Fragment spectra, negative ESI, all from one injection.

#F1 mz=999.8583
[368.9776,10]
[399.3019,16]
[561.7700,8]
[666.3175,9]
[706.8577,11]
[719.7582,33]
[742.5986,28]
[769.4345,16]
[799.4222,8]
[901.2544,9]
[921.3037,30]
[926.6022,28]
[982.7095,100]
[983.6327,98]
Best ion formula, uncertain: C63H115O8-. Much of the strong signal is not assigned to this ion. Eluted at 101.1 min. Energy setting: 35.

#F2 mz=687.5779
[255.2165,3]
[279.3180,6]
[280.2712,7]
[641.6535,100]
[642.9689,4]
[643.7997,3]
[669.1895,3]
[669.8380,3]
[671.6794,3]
Reads as inorganic or metal-containing ion. A better scan would help confirm this. (p = 0.78). Eluted at 101.9 min. Energy setting: 35.

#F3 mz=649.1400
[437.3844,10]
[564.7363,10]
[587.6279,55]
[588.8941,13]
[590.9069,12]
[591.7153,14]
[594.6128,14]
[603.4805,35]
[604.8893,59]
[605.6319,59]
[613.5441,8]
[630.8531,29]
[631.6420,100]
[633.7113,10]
Reads as inorganic or metal-containing ion. (p = 0.65). Eluted at 101.4 min. Energy setting: 35.

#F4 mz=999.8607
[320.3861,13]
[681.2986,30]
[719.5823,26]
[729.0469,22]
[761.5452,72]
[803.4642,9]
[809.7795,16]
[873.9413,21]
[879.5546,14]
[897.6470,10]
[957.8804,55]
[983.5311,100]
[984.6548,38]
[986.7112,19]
Best ion formula, uncertain: C63H115O8-. Much of the strong signal is not assigned to this ion. Eluted at 102.6 min. Energy setting: 35.

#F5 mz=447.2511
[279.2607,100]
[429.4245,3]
Best ion formula, uncertain: C22H40O7P-. A better scan would help confirm this. Much of the strong signal is not assigned to this ion. Eluted at 102.2 min. Energy setting: 35.

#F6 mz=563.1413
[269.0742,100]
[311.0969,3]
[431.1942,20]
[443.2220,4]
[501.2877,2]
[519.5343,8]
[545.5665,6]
The ion is C26H27O14-. A better scan would help confirm this. Much of the strong signal is not assigned to this ion. Eluted at 101.3 min. Energy setting: 35.

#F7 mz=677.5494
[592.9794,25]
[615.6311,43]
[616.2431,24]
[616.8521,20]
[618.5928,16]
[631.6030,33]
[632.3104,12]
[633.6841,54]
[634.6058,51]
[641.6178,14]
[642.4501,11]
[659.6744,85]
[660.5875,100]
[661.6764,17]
Reads as inorganic or metal-containing ion. (p = 0.65). Eluted at 103.2 min. Energy setting: 35.

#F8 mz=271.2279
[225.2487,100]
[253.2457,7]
Best ion formula, uncertain: C16H31O3-. Much of the strong signal is not assigned to this ion. Eluted at 101.3 min. Energy setting: 35.

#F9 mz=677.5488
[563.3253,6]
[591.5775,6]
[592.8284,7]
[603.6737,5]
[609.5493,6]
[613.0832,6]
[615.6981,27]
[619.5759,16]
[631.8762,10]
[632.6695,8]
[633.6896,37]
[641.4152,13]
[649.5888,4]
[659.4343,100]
Reads as inorganic or metal-containing ion. (p = 0.65). Eluted at 102.9 min. Energy setting: 35.

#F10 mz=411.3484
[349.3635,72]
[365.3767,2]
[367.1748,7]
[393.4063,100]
Best ion formula, uncertain: C25H47O4-. A better scan would help confirm this. Much of the strong signal is not assigned to this ion. Eluted at 103.2 min. Energy setting: 35.

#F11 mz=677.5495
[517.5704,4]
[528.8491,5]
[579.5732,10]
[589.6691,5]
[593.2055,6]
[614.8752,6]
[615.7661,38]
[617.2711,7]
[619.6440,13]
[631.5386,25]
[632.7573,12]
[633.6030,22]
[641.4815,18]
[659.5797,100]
Reads as inorganic or metal-containing ion. (p = 0.65). Eluted at 102.5 min. Energy setting: 35.

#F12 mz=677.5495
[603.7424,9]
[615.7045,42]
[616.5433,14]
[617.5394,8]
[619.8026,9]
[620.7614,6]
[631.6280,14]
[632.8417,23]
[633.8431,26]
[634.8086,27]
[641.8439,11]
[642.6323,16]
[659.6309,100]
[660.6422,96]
Reads as inorganic or metal-containing ion. (p = 0.65). Eluted at 103.2 min. Energy setting: 35.

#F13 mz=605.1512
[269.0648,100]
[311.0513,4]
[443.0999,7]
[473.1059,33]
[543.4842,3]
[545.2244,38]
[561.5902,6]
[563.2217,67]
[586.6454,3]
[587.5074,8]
The ion is C28H29O15-. A better scan would help confirm this. Eluted at 101.1 min. Energy setting: 35.

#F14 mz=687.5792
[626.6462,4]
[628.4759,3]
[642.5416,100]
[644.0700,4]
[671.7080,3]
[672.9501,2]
Ranked ion formulas (unconfirmed): C40H79O8-, score 0.13. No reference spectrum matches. Eluted at 102.5 min. Energy setting: 35.

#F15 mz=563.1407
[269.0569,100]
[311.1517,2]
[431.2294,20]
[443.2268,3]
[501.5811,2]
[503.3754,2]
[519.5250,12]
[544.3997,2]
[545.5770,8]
The ion is C26H27O14-. A better scan would help confirm this. Much of the strong signal is not assigned to this ion. Eluted at 101.5 min. Energy setting: 35.

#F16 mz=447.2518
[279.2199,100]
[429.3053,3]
Best ion formula, uncertain: C22H40O7P-. A better scan would help confirm this. Eluted at 102.2 min. Energy setting: 35.

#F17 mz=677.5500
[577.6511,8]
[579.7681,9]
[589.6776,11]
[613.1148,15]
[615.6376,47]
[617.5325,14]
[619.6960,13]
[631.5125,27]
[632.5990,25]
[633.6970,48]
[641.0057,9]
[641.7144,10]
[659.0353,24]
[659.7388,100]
Reads as inorganic or metal-containing ion. (p = 0.65). Eluted at 102.0 min. Energy setting: 35.

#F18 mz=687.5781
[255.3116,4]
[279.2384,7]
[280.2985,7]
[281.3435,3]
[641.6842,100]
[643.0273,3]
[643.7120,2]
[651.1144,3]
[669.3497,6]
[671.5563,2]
Reads as inorganic or metal-containing ion. A better scan would help confirm this. (p = 0.78). Eluted at 101.8 min. Energy setting: 35.

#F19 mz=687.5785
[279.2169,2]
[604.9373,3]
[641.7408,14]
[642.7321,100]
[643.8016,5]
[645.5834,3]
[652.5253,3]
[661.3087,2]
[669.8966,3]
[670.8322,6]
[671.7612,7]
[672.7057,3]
Reads as inorganic or metal-containing ion. (p = 0.65). Eluted at 102.1 min. Energy setting: 35.

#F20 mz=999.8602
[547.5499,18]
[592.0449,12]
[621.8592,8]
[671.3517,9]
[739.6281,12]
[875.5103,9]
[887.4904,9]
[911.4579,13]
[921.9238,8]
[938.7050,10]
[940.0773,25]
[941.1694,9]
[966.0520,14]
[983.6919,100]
Best ion formula, uncertain: C63H115O8-. Much of the strong signal is not assigned to this ion. Eluted at 101.7 min. Energy setting: 35.

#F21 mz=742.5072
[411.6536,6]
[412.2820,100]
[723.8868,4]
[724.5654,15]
Ranked ion formulas (unconfirmed): C47H68NO6-, score 0.09. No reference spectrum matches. Eluted at 102.2 min. Energy setting: 35.

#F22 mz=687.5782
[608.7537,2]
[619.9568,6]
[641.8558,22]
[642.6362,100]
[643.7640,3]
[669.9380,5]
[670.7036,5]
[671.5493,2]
Reads as inorganic or metal-containing ion. (p = 0.65). Eluted at 103.0 min. Energy setting: 35.

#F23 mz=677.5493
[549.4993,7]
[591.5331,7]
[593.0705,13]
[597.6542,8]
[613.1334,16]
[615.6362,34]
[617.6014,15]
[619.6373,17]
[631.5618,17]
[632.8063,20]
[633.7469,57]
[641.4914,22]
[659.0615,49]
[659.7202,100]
Reads as inorganic or metal-containing ion. (p = 0.65). Eluted at 103.0 min. Energy setting: 35.

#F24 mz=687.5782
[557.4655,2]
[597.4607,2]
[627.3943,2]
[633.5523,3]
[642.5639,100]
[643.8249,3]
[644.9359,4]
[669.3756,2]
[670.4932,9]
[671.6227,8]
Reads as inorganic or metal-containing ion. A better scan would help confirm this. (p = 0.78). Eluted at 101.6 min. Energy setting: 35.

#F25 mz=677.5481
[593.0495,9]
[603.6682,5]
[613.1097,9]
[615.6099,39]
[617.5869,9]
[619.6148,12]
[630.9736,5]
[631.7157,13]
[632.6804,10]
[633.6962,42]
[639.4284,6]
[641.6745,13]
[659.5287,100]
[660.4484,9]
Reads as inorganic or metal-containing ion. (p = 0.65). Eluted at 101.9 min. Energy setting: 35.

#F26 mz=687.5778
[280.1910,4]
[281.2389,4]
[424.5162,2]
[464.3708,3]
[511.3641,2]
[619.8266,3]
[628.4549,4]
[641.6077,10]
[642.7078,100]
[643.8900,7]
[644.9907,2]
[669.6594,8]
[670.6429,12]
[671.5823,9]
Reads as inorganic or metal-containing ion. A better scan would help confirm this. (p = 0.78). Eluted at 101.6 min. Energy setting: 35.

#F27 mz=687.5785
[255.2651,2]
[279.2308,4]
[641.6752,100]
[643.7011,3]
Reads as inorganic or metal-containing ion. (p = 0.65). Eluted at 102.9 min. Energy setting: 35.

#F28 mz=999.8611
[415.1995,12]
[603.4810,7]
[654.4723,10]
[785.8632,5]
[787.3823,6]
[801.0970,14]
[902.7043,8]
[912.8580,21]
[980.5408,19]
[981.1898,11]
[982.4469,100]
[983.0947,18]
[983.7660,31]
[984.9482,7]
Best ion formula, uncertain: C63H115O8-. A better scan would help confirm this. Much of the strong signal is not assigned to this ion. Eluted at 101.6 min. Energy setting: 35.

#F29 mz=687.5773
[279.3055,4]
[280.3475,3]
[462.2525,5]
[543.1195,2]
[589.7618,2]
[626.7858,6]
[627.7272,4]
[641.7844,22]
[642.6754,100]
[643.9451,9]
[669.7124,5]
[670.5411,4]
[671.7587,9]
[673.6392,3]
Best ion formula, uncertain: C40H79O8-. Much of the strong signal is not assigned to this ion. Eluted at 101.6 min. Energy setting: 35.

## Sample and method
Listed for the study as a whole: Petroselinum crispum, blank sample
MS platform: LTQ-FT (Thermo Fisher Scientific)
This injection: cultivar: Paramount; organism: Petroselinum crispum; tissue: shoot; treatment: greenhouse grown
Data set: LC-MS analysis of parsley
